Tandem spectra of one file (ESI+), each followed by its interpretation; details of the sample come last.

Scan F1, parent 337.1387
58.0656 16 C3H8N+
60.0560 100
69.0701 16 C5H9+
70.0654 14 C4H8N+
72.0809 9 C4H10N+
84.0445 16 C4H6NO+
84.0808 38 C5H10N+
119.0525 22
120.0805 7 C8H10N+
127.0867 46 C6H11N2O+
130.0650 15 C9H8N+
130.0860 16 C6H12NO2+
132.0805 9 C9H10N+
139.0742 5
142.0502 5 C6H8NO3+
144.0806 26 C10H10N+
146.0599 49 C9H8NO+
147.0629 6
156.0808 8 C11H10N+
168.0807 7 C12H10N+
182.0810 7 C9H12NO3+
188.0551 12 C7H10NO5+
188.0706 64 C11H10NO2+
190.1221 8 C12H16NO+
191.0737 34 C14H9N+•
202.0842 5
208.0999 5
208.1325 27 C12H18NO2+
228.1015 8 C14H14NO2+
229.0969 43 C13H13N2O2+
271.1067 6 C15H15N2O3+ (CH6O3 lost)
278.1488 28
301.1190 15 C16H17N2O4+ (2 H2O lost)
302.1019 31 C16H16NO5+ (H2O + NH3 lost)
319.1297 16 C16H19N2O5+ (H2O lost)
337.1433 19
Call: Ion C16H21N2O6+, likely [M+H]+ of C16H20N2O6; structure open. A better scan would help confirm this. Confidence 0.85. RT 58 s.

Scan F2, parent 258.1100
55.9318 3
60.0448 3
70.0654 3
72.0811 3
84.0806 18 C5H10N+
86.0964 8 C5H12N+
90.9951 3
97.0284 3
104.1069 100 C5H14NO+
105.1099 3
110.0599 7 C6H8NO+
124.8605 3
124.9997 6 C2H6O4P+
130.0860 4 C6H12NO2+
140.0687 8
144.0809 5
161.0782 3
166.0853 4
172.0755 7
182.0322 4
207.9160 4
217.9161 4
258.1108 15 precursor
Call: Tentative composition C8H21NO6P+. Confidence 0.83. RT 65 s.

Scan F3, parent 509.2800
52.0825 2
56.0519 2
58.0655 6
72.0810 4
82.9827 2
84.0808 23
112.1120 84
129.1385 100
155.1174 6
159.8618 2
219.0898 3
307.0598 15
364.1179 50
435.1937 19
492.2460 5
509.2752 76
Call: Small ions: 129.1385 C7H17N2+, 112.1120 C7H14N+, 84.0808 C5H10N+, 58.0655 C3H8N+. Possible markers: 84.0808 (lysine or pipecolate immonium). Formula: undetermined. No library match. RT 62 s.

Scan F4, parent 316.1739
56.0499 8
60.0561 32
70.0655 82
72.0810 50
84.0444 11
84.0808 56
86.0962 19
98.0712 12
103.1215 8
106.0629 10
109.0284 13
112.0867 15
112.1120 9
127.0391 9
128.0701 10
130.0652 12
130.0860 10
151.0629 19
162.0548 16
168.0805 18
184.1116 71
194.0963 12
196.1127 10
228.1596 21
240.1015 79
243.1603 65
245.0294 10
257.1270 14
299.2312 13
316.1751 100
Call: Small ions: 130.0860 C6H12NO2+, 130.0652 C9H8N+, 127.0391 C6H7O3+, 112.1120 C7H14N+, 112.0867 C5H10N3+, 109.0284 C6H5O2+, 98.0712 C4H8N3+, 86.0962 C5H12N+, 84.0808 C5H10N+, 84.0444 C4H6NO+, 72.0810 C4H10N+, 70.0655 C4H8N+, 56.0499 C3H6N+. Possible markers: 130.0652 (indole methylene), 86.0962 (leucine or isoleucine immonium), 84.0808 (lysine or pipecolate immonium). Formula: undetermined. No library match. RT 60 s.

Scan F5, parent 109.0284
53.0391 48 C4H5+ (C2O2 lost)
65.0388 6 C5H5+ (CO2 lost)
67.0545 22
79.0543 11
80.0497 8
81.0336 100 C5H5O+ (CO lost)
81.0700 21
82.0652 6
92.0494 14
105.0032 4
109.0283 39 precursor
Call: [M+H-H2O]+ of C6H6O3; a weak lead is 5-Hydroxymethyl-2-furancarboxaldehyde, O=Cc1ccc(CO)o1 or something close to it. Confidence 0.53. RT 66 s.
Structure candidates, most likely first: 5-Hydroxymethyl-2-furancarboxaldehyde, O=Cc1ccc(CO)o1 as [M+H-H2O]+, p=0.26 | 1,4-benzoquinone, O=C1C=CC(=O)C=C1 as [M+H]+, p=0.04 | other, p=0.70

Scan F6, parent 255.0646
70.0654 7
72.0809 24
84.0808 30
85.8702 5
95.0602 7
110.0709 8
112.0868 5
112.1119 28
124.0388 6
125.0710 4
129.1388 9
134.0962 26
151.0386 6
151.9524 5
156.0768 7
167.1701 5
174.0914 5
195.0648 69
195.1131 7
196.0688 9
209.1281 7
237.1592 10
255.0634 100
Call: Small ions: 125.0710 C6H9N2O+, 112.0868 C5H10N3+, 110.0709 C5H8N3+, 95.0602 C5H7N2+, 84.0808 C5H10N+, 72.0809 C4H10N+, 70.0654 C4H8N+. Possible markers: 84.0808 (lysine or pipecolate immonium). Formula: undetermined. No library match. RT 62 s.

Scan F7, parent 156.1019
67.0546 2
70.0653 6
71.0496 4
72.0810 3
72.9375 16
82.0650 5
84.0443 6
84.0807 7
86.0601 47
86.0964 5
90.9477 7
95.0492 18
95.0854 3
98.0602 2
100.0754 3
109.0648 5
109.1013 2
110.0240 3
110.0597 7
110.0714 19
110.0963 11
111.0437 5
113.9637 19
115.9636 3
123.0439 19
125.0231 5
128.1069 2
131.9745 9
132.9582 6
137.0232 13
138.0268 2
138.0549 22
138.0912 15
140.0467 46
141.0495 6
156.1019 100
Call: Tentative composition C8H14NO2+. This ion alone may not settle the call. RT 63 s.

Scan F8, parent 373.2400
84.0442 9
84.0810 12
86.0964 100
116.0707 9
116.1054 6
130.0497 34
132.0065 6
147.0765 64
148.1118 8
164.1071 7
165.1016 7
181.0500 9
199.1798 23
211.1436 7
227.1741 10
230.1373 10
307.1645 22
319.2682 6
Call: Small ions: 164.1071 C10H14NO+, 148.1118 C10H14N+, 147.0765 C5H11N2O3+, 130.0497 C5H8NO3+, 116.0707 C5H10NO2+, 86.0964 C5H12N+, 84.0810 C5H10N+, 84.0442 C4H6NO+. Possible markers: 86.0964 (leucine or isoleucine immonium). Formula: undetermined. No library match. RT 71 s.

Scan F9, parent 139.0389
56.9652 2
65.0389 3
68.9973 2
74.0966 2
80.9451 3
94.0650 2
95.0492 3
96.0444 2
111.0440 5 C6H7O2+ (CO lost)
115.9699 2
116.9658 13
120.0443 5
121.0283 100 C7H5O2+ (H2O lost)
122.0316 3
125.0231 2
139.0391 8 precursor
Call: Ion C7H7O3+, likely [M+H]+ of C7H6O3; structure open. Confidence 0.73. RT 71 s.
Structure candidates for C7H6O3 [M+H]+, most likely first: 3-(furan-2-yl)prop-2-enoic acid, O=C(O)C=Cc1ccco1, p=0.13 | 5-(2-oxopropylidene)furan-2-one, CC(=O)C=C1C=CC(=O)O1, p=0.05 | other, p=0.82

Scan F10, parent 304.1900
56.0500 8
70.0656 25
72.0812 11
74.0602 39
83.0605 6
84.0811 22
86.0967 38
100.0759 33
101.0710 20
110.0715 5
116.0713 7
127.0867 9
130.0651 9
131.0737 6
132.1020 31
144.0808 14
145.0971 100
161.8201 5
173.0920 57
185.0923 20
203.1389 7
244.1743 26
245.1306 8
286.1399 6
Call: Tentative composition C18H26NO3+. This ion alone may not settle the call. RT 60 s.

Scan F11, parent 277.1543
87.0440 5 C4H7O2+
132.0441 13 C8H6NO+
146.0598 19 C9H8NO+
188.0708 6 C11H10NO2+ (C4H11NO lost)
190.0861 39 C11H12NO2+ (C4H9NO lost)
191.0899 2
218.0811 100 C12H12NO3+ (C3H9N lost)
219.0851 5
231.1131 5 C13H15N2O2+ (C2H6O lost)
245.0910 5
259.1083 2
277.1540 50 precursor
Call: Tentative composition C15H21N2O3+. Confidence 0.81. RT 73 s.
Structure candidates for C15H21N2O3 [M]+, most likely first: C[N+](C)(C)CCOC(=O)CC1C(=O)Nc2ccccc21 (in silico), p=0.13 | other, p=0.87

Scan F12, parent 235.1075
60.0448 15 C2H6NO+
70.0290 2
87.0552 12 C3H7N2O+
91.0542 7 C7H7+
95.0605 7 C5H7N2+
120.0807 100 C8H10N+
121.0839 4
140.1071 2
144.0805 9 C10H10N+ (C2H5NO3 lost)
160.0753 5 C10H10NO+ (C2H5NO2 lost)
162.0913 22 C10H12NO+ (C2H3NO2 lost)
175.0870 4 C10H11N2O+ (C2H4O2 lost)
187.0868 4
189.1023 6 C11H13N2O+ (CH2O2 lost)
190.0869 2
190.1335 6
207.1126 31 C11H15N2O2+ (CO lost)
217.0972 2
235.1079 32 precursor
Call: [M+H]+ of C12H14N2O3; a weak lead is CYCLO(-PHE-SER), O=C1NC(Cc2ccccc2)C(=O)NC1CO or something close to it. Confidence 0.61. RT 60 s.
Structure candidates, most likely first: CYCLO(-PHE-SER), O=C1NC(Cc2ccccc2)C(=O)NC1CO as [M+H]+, p=0.61 | Ser-phe, NC(CO)C(=O)NC(Cc1ccccc1)C(=O)O as [M+H-H2O]+, p=0.06 | other, p=0.33

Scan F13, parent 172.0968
53.9206 5
55.0547 10 C4H7+
56.9653 11
57.0340 4 C3H5O+
70.0654 71 C4H8N+
72.0446 64 C3H6NO+
72.0809 44 C4H10N+
83.0855 24 C6H11+ (C2H3NO3 lost)
84.0447 6 C4H6NO+ (C4H8O2 lost)
84.0809 18 C5H10N+ (C3H4O3 lost)
86.0962 5 C5H12N+ (C3H2O3 lost)
89.0709 100
89.9400 10
90.9030 8
91.9116 4
100.0168 4
107.9502 11
111.0434 8 C6H7O2+ (C2H7NO lost)
112.0751 7 C6H10NO+ (C2H4O2 lost)
116.0706 59 C5H10NO2+ (C3H4O lost)
117.0695 5
125.9609 20
126.0914 41 C7H12NO+ (CH2O2 lost)
126.1274 9
130.9662 41
131.0015 6
131.9298 7
139.0383 8
145.0648 6
148.9772 68
149.0121 21
149.9405 19
153.0742 5
154.0859 50 C8H12NO2+ (H2O lost)
172.0975 33 precursor
Call: Ion C8H14NO3+, likely [M+H]+ of C8H13NO3; structure open. Confidence 0.91. RT 71 s.
Structure candidates for C8H13NO3 [M+H]+, most likely first: 1-propanoylproline, CCC(=O)N1CCCC1C(=O)O, p=0.14 | other, p=0.86

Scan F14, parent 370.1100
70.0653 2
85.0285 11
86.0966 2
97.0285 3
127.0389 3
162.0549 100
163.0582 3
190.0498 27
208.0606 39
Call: Tentative formulas, best first: C20H20NO4S+, score 0.56; C14H21NNaO9+, score 0.35. Top candidate: [M+H]+ of C20H19NO4S. Under C20H20NO4S+: main product ions: 208.0606 C10H10NO4+, 190.0498 C10H8NO3+, 162.0549 C9H8NO2+, 85.0285 C4H5O2+. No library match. RT 69 s.

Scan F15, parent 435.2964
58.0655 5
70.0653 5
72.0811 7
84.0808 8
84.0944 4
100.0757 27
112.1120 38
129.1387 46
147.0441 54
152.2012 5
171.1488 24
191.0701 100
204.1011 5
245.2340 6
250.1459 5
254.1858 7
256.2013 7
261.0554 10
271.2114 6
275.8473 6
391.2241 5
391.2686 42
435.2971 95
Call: Small ions: 129.1387 C7H17N2+, 112.1120 C7H14N+, 100.0757 C5H10NO+, 84.0808 C5H10N+, 72.0811 C4H10N+, 58.0655 C3H8N+. Tentative formulas, best first: C23H39N4O4+, score 0.31. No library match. RT 60 s.

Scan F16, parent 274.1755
61.0112 7
69.9694 6
70.0654 6 C4H8N+
72.0812 45 C4H10N+
84.0808 56 C5H10N+
86.0966 49 C5H12N+
87.0263 27
104.0864 6
115.0865 77 C5H11N2O+
116.0784 5
130.0493 6 C5H8NO3+
130.0860 25 C6H12NO2+
132.1017 53 C6H14NO2+
133.0316 100
136.0629 5
143.0818 47 C6H11N2O2+
157.0766 20 C10H9N2+
169.1385 6
203.0810 13
203.1389 8 C9H19N2O3+ (C3H5NO lost)
Call: Ion C12H24N3O4+, likely [M+H]+ of C12H23N3O4; structure open. Confidence 0.98. RT 59 s.
Structure candidates for C12H23N3O4 [M+H]+, most likely first: Ala-Ala-Leu, CC(C)CC(NC(=O)C(C)NC(=O)C(C)N)C(=O)O, p=0.07 | Ala-Ala-Ile, CCC(C)C(NC(=O)C(C)NC(=O)C(C)N)C(=O)O, p=0.03 | other, p=0.90

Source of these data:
Source given for the study: C57BL/6N
MS platform: Q Exactive
Sample metadata: latitude and longitude as deposited: 42.06 N, 87.67 W; extract: methanol-water (1:1); material: control food; method: C18 reverse phase, positive mode, Q Exactive; time: post stress
Data set: ONR Primary - Stool
